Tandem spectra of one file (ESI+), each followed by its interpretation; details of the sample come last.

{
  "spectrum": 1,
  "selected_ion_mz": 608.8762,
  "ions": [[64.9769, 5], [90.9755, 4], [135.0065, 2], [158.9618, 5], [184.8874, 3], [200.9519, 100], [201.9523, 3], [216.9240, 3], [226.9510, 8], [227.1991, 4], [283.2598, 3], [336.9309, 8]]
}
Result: Likely inorganic or metal-containing ion. (p = 0.80). RT = 9.4 min

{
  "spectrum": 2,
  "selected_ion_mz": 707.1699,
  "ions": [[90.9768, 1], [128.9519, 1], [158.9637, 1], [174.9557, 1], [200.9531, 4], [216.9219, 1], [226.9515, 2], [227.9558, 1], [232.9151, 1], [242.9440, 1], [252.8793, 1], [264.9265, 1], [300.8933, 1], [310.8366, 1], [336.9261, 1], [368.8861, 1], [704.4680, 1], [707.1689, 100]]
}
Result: Likely siloxane background ion. This scan alone may not settle the call. (p = 0.90). RT = 9.4 min

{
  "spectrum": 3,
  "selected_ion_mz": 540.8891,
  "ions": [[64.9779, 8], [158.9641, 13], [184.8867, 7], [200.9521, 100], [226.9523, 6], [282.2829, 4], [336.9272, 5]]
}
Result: Likely inorganic or metal-containing ion. (p = 0.80). RT = 9.4 min

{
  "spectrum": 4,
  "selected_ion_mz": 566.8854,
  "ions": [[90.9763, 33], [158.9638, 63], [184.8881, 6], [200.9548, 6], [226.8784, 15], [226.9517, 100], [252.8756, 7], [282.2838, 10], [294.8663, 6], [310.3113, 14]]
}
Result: Likely inorganic or metal-containing ion. (p = 0.80). RT = 9.5 min

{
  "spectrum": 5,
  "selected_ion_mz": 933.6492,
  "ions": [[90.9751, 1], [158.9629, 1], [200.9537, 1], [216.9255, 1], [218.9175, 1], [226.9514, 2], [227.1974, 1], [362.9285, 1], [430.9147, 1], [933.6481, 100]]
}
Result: Tentative composition C48H94NaO15+. This ion alone may not settle the call. RT = 9.6 min

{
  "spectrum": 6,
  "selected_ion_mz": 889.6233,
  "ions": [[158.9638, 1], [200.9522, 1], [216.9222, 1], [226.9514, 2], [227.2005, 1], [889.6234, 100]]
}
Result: Tentative composition C46H90NaO14+. This scan alone may not settle the call. RT = 9.6 min

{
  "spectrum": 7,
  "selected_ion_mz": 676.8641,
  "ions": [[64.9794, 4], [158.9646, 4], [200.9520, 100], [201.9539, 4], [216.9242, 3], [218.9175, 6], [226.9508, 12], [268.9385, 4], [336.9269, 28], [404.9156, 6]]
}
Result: Likely inorganic or metal-containing ion. (p = 0.80). RT = 9.7 min

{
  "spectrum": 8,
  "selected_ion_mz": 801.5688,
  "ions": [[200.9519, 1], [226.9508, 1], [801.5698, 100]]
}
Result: Tentative composition C42H82NaO12+. This ion alone may not settle the call. RT = 9.7 min

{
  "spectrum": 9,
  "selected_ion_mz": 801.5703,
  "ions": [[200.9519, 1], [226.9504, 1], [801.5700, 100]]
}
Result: Tentative composition C42H82NaO12+. This ion alone may not settle the call. RT = 9.7 min

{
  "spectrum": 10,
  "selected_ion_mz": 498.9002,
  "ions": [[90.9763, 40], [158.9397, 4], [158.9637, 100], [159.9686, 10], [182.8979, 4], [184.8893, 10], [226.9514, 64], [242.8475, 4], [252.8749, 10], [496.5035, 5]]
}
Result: Probably not a sample metabolite as such: salt cluster ion, C7H3O10F6Na6+. (p = 0.96). RT = 9.7 min

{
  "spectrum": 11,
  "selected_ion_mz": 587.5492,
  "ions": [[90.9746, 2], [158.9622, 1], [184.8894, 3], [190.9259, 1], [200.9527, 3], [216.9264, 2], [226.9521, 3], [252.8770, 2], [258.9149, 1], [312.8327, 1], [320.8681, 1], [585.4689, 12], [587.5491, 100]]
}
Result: Likely inorganic or metal-containing ion. (p = 0.80). RT = 9.7 min

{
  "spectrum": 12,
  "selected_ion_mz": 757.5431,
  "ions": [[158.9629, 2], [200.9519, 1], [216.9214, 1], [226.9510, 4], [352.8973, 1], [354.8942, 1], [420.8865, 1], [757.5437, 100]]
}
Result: Tentative composition C40H78NaO11+. This ion alone may not settle the call. RT = 9.8 min

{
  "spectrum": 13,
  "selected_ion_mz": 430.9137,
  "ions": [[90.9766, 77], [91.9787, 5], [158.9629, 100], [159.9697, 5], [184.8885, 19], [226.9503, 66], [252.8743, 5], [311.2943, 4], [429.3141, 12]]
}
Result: Probably not a sample metabolite as such: salt cluster ion, C6H6O12Na7+. (p = 0.84). RT = 9.8 min

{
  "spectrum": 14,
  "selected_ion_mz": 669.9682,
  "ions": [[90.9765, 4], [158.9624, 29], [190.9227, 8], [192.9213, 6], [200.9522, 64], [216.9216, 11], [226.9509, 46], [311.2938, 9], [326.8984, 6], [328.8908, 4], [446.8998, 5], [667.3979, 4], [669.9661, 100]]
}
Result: Likely inorganic or metal-containing ion. (p = 0.65). RT = 9.8 min

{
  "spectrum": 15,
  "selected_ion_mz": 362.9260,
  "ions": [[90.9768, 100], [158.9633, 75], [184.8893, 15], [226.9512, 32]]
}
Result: Likely inorganic or metal-containing ion. (p = 0.80). RT = 9.8 min

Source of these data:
Source given for the study: Marine Sediment
MS platform: impact
Sample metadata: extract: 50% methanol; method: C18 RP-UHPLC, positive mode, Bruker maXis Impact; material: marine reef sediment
Title: SEED Sediment Samples Dec 2018
Accession: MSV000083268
